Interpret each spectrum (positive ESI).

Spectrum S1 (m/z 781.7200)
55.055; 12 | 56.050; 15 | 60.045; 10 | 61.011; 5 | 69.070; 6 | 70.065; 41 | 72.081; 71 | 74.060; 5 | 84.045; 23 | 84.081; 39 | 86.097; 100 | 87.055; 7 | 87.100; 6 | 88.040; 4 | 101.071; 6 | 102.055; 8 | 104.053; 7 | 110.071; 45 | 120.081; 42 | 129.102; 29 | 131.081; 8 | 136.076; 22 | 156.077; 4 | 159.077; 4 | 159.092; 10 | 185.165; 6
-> Low-mass fragments fit 159.092 C10H11N2+, 136.076 C8H10NO+, 131.081 C5H11N2O2+, 129.102 C6H13N2O+, 120.081 C8H10N+, 110.071 C5H8N3+, 102.055 C4H8NO2+, 101.071 C4H9N2O+, 87.055 C3H7N2O+, 86.097 C5H12N+, 84.081 C5H10N+, 84.045 C4H6NO+, 72.081 C4H10N+, 70.065 C4H8N+, 69.070 C5H9+, 60.045 C2H6NO+, 56.050 C3H6N+, 55.055 C4H7+. RT = 284 s

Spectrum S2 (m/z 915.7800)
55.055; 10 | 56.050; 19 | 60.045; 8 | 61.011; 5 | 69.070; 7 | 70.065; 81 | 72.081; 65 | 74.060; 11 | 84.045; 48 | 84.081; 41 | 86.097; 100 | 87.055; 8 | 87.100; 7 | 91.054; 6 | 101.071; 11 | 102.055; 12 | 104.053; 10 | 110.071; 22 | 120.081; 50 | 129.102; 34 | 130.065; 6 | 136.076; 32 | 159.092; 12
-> Low-mass fragments fit 159.092 C10H11N2+, 136.076 C8H10NO+, 130.065 C9H8N+, 129.102 C6H13N2O+, 120.081 C8H10N+, 110.071 C5H8N3+, 102.055 C4H8NO2+, 101.071 C4H9N2O+, 91.054 C7H7+, 87.055 C3H7N2O+, 86.097 C5H12N+, 84.081 C5H10N+, 84.045 C4H6NO+, 74.060 C3H8NO+, 72.081 C4H10N+, 70.065 C4H8N+, 69.070 C5H9+, 60.045 C2H6NO+, 56.050 C3H6N+, 55.055 C4H7+. RT = 292 s

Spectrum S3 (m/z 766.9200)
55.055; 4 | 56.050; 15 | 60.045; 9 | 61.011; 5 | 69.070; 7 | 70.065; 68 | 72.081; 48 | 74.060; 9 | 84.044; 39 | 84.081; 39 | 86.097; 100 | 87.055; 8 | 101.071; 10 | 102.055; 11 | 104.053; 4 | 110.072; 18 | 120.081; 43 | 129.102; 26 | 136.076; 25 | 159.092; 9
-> Low-mass fragments fit 159.092 C10H11N2+, 136.076 C8H10NO+, 129.102 C6H13N2O+, 120.081 C8H10N+, 110.072 C5H8N3+, 102.055 C4H8NO2+, 101.071 C4H9N2O+, 87.055 C3H7N2O+, 86.097 C5H12N+, 84.081 C5H10N+, 84.044 C4H6NO+, 74.060 C3H8NO+, 72.081 C4H10N+, 70.065 C4H8N+, 69.070 C5H9+, 60.045 C2H6NO+, 56.050 C3H6N+. RT = 301 s

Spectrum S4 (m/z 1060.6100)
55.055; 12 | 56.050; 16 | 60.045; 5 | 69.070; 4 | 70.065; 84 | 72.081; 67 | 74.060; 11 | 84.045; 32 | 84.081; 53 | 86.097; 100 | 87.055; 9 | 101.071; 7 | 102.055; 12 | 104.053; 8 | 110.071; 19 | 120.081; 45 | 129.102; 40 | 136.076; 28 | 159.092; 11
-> Low-mass fragments fit 159.092 C10H11N2+, 136.076 C8H10NO+, 129.102 C6H13N2O+, 120.081 C8H10N+, 110.071 C5H8N3+, 102.055 C4H8NO2+, 101.071 C4H9N2O+, 87.055 C3H7N2O+, 86.097 C5H12N+, 84.081 C5H10N+, 84.045 C4H6NO+, 74.060 C3H8NO+, 72.081 C4H10N+, 70.065 C4H8N+, 56.050 C3H6N+, 55.055 C4H7+. RT = 304 s

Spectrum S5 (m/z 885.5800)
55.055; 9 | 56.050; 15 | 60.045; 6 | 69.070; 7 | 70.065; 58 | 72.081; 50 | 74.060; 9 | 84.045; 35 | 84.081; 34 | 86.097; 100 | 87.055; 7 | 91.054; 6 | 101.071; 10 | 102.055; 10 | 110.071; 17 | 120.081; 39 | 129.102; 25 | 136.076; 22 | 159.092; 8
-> Low-mass fragments fit 159.092 C10H11N2+, 136.076 C8H10NO+, 129.102 C6H13N2O+, 120.081 C8H10N+, 110.071 C5H8N3+, 102.055 C4H8NO2+, 101.071 C4H9N2O+, 91.054 C7H7+, 87.055 C3H7N2O+, 86.097 C5H12N+, 84.081 C5H10N+, 84.045 C4H6NO+, 74.060 C3H8NO+, 72.081 C4H10N+, 70.065 C4H8N+, 69.070 C5H9+, 60.045 C2H6NO+, 56.050 C3H6N+, 55.055 C4H7+. RT = 312 s

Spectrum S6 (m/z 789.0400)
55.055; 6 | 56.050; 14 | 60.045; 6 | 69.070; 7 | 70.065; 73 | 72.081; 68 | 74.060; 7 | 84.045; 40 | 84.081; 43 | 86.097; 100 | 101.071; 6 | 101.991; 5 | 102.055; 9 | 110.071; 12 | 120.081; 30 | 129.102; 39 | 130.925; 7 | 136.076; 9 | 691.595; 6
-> Low-mass fragments fit 136.076 C8H10NO+, 129.102 C6H13N2O+, 120.081 C8H10N+, 110.071 C5H8N3+, 102.055 C4H8NO2+, 101.071 C4H9N2O+, 86.097 C5H12N+, 84.081 C5H10N+, 84.045 C4H6NO+, 74.060 C3H8NO+, 72.081 C4H10N+, 70.065 C4H8N+, 69.070 C5H9+, 60.045 C2H6NO+, 56.050 C3H6N+, 55.055 C4H7+. RT = 350 s

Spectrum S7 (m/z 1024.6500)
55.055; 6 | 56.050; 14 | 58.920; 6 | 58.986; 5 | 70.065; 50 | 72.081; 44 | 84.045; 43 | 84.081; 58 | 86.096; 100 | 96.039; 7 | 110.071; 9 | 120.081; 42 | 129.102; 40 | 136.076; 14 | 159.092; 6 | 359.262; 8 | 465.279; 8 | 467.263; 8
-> Low-mass fragments fit 159.092 C10H11N2+, 136.076 C8H10NO+, 129.102 C6H13N2O+, 120.081 C8H10N+, 110.071 C5H8N3+, 86.096 C5H12N+, 84.081 C5H10N+, 84.045 C4H6NO+, 72.081 C4H10N+, 70.065 C4H8N+, 56.050 C3H6N+, 55.055 C4H7+. RT = 357 s

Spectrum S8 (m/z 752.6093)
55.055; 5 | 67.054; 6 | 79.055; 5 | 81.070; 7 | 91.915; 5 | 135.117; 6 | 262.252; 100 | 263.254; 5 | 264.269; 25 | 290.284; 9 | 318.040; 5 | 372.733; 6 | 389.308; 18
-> Low-mass fragments fit 135.117 C10H15+, 81.070 C6H9+, 67.054 C5H7+. RT = 596 s

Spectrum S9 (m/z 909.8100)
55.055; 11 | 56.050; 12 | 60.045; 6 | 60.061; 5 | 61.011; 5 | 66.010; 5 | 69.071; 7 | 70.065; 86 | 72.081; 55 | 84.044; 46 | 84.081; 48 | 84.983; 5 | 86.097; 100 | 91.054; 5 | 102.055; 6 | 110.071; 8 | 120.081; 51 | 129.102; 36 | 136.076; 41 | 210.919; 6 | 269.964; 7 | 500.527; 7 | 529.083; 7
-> Low-mass fragments fit 136.076 C8H10NO+, 129.102 C6H13N2O+, 120.081 C8H10N+, 110.071 C5H8N3+, 102.055 C4H8NO2+, 91.054 C7H7+, 86.097 C5H12N+, 84.081 C5H10N+, 84.044 C4H6NO+, 72.081 C4H10N+, 70.065 C4H8N+, 69.071 C5H9+, 60.045 C2H6NO+, 56.050 C3H6N+, 55.055 C4H7+. RT = 716 s

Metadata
Sample origin: Mus musculus
Mass spectrometer: Q Exactive
Preparation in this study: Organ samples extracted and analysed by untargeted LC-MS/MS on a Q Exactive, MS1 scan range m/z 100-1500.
Material: brain
Sex: female
Study: ABX 3D Mouse Plates 22-28
MassIVE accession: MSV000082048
